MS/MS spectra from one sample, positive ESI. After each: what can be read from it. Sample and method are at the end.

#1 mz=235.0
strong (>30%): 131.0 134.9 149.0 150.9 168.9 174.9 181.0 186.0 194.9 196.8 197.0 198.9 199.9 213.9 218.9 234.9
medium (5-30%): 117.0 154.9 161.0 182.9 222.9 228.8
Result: Reads as inorganic or metal-containing ion. Confidence 0.65. RT 1.2 min.

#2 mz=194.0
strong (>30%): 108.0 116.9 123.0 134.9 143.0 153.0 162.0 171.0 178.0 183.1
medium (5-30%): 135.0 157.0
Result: Reads as inorganic or metal-containing ion. Confidence 0.65. RT 2.0 min.

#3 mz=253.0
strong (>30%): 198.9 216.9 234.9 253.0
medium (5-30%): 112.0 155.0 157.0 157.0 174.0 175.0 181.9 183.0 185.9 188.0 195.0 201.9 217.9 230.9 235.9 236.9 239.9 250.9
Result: Reads as inorganic or metal-containing ion. Confidence 0.65. RT 2.0 min.

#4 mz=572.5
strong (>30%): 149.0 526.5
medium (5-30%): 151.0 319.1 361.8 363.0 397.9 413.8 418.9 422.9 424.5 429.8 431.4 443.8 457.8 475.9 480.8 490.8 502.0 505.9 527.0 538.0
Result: Reads as inorganic or metal-containing ion. Confidence 0.65. RT 2.1 min.

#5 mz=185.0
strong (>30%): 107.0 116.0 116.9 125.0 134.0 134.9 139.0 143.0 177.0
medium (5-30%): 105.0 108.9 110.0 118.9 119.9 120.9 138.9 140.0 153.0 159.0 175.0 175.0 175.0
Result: Reads as inorganic or metal-containing ion. Confidence 0.65. RT 2.1 min.

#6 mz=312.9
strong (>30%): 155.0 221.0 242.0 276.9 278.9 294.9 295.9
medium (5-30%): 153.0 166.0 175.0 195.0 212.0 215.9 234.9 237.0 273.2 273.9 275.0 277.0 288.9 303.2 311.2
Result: Reads as inorganic or metal-containing ion. Confidence 0.65. RT 2.3 min.

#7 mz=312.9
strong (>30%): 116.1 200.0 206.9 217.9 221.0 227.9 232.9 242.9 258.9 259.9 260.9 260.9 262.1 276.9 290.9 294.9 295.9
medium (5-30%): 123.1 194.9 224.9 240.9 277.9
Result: Reads as inorganic or metal-containing ion. Confidence 0.65. RT 2.8 min.

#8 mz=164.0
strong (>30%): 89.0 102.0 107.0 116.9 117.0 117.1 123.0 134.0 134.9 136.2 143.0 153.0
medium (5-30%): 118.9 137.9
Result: Reads as inorganic or metal-containing ion. Confidence 0.65. RT 3.1 min.

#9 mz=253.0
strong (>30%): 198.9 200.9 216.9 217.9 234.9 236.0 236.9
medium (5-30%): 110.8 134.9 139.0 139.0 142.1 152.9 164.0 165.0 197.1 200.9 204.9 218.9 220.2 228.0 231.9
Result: Reads as inorganic or metal-containing ion. Confidence 0.65. RT 3.2 min.

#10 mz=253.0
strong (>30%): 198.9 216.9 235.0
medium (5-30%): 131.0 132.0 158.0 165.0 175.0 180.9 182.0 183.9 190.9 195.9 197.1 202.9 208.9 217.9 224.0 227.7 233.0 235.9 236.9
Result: Reads as inorganic or metal-containing ion. Confidence 0.65. RT 3.4 min.

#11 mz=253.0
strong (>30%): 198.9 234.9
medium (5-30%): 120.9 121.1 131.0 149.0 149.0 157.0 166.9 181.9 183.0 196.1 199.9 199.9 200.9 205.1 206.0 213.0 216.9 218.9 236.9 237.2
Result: Reads as inorganic or metal-containing ion. Confidence 0.65. RT 3.5 min.

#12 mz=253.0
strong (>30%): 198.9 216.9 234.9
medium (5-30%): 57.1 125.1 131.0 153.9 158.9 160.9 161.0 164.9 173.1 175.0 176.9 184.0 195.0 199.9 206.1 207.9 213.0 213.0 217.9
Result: Reads as inorganic or metal-containing ion. Confidence 0.65. RT 3.6 min.

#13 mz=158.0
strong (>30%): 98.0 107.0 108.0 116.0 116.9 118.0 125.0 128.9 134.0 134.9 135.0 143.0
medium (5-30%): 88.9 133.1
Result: Reads as inorganic or metal-containing ion. Confidence 0.65. RT 3.7 min.

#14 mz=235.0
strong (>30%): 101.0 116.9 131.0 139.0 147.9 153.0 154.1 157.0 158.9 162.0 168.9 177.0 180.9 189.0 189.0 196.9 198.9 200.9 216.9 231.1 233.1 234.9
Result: Reads as inorganic or metal-containing ion. Confidence 0.65. RT 4.0 min.

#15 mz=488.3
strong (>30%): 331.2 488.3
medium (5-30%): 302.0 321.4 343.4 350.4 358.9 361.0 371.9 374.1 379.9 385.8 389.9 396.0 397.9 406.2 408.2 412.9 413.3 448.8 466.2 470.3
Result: Best ion formula, uncertain: C26H43NNaO6+. This ion alone may not settle the call. RT 4.0 min.

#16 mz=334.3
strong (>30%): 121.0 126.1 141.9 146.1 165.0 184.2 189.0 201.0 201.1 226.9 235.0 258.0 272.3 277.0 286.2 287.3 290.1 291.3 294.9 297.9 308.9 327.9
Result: Best ion formula, uncertain: C18H40NO4+. This scan alone may not settle the call. RT 4.4 min.

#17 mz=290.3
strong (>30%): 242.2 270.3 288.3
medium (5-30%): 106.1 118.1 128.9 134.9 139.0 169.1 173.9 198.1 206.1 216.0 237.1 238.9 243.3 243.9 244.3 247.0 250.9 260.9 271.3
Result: Best ion formula, uncertain: C16H36NO3+. RT 4.9 min.

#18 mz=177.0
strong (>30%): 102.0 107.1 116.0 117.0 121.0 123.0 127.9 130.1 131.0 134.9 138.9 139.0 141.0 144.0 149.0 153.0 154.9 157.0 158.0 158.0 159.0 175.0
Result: Reads as inorganic or metal-containing ion. Confidence 0.65. RT 5.0 min.

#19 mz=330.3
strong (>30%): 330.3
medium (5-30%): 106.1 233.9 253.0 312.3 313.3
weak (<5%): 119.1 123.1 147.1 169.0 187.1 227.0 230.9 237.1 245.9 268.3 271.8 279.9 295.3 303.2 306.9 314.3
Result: Best ion formula, uncertain: C20H44NO2+. RT 5.6 min.

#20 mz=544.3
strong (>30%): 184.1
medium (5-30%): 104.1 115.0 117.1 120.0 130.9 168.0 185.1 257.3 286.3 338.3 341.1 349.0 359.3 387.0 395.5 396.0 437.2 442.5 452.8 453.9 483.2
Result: Best ion formula, uncertain: C28H51NO7P+. RT 6.0 min.

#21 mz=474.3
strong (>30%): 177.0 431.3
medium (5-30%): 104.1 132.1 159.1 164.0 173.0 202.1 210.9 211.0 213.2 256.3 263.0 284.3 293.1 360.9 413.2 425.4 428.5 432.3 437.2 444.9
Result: Best ion formula, uncertain: C22H46NNaO6P+. RT 6.6 min.

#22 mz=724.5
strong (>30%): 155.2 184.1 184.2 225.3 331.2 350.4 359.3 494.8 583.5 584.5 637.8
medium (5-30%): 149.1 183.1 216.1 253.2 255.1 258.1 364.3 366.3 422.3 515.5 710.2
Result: Best ion formula, uncertain: C41H75NO7P+. This scan alone may not settle the call. Confidence 0.71. RT 6.9 min.

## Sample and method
Species named by the depositors: Bryozoan and Tunicates
Acquired on: maXis
Study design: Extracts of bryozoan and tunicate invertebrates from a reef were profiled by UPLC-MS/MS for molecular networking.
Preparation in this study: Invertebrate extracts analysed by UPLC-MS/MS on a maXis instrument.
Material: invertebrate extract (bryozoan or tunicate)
Method: UPLC-MS/MS, maXis
Data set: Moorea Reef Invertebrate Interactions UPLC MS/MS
